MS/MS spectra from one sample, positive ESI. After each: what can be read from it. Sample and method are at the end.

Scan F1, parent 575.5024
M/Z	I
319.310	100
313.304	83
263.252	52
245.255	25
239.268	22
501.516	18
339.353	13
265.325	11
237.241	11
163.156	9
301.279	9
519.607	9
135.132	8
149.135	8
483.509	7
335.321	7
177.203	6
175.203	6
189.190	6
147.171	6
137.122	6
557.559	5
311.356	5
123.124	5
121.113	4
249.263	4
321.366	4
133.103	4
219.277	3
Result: The ion is C37H67O4+. This scan alone may not settle the call. Observed at 22.4 min.

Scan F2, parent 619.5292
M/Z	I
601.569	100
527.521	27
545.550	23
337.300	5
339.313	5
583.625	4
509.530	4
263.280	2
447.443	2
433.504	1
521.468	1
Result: Likely inorganic or metal-containing ion. Confidence 0.80. Observed at 22.6 min.

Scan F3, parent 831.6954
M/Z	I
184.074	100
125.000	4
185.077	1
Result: Likely formula C47H95N2O7P ([M+H]+, ion C47H96N2O7P+). Confidence 0.85. Observed at 22.6 min.
Fragment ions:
125.000 C2H6O4P+
184.074 C5H15NO4P+

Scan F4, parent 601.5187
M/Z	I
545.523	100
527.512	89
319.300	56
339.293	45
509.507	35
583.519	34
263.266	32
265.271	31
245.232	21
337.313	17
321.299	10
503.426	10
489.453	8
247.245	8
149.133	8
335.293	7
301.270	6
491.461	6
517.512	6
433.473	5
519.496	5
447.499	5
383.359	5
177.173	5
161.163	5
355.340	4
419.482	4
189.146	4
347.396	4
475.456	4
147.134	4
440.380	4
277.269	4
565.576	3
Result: Ion formula probably C39H69O4+. Observed at 22.5 min.

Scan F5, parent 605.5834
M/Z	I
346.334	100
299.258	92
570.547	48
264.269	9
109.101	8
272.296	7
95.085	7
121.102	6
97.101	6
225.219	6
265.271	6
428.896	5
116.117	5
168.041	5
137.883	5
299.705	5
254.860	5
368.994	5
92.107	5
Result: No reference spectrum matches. No confident formula. Losses from the precursor: H2O + NH3 to 570.547. Small ions: 121.102 C9H13+, 109.101 C8H13+, 97.101 C7H13+, 95.085 C7H11+. Observed at 22.8 min.

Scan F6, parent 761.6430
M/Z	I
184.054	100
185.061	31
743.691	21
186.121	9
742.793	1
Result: Ion formula probably C43H88N2O6P+. What was isolated is the M+2 isotope of that ion. Observed at 22.1 min.

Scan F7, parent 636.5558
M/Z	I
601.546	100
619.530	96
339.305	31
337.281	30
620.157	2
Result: Ion formula probably C39H74NO5+. Observed at 22.6 min.

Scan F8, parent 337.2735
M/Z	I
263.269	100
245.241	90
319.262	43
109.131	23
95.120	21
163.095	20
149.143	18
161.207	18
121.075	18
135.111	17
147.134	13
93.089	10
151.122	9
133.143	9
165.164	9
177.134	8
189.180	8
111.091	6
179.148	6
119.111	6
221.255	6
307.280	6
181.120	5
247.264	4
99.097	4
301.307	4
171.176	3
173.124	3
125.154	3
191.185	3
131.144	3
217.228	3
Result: Ion formula probably C21H37O3+. Observed at 22.6 min.

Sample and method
Organism: Homo sapiens
Instrument: LTQ Velos ETD
Clinical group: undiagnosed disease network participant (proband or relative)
Material: blood plasma
Method: LC-MS/MS lipidomics positive mode
Study: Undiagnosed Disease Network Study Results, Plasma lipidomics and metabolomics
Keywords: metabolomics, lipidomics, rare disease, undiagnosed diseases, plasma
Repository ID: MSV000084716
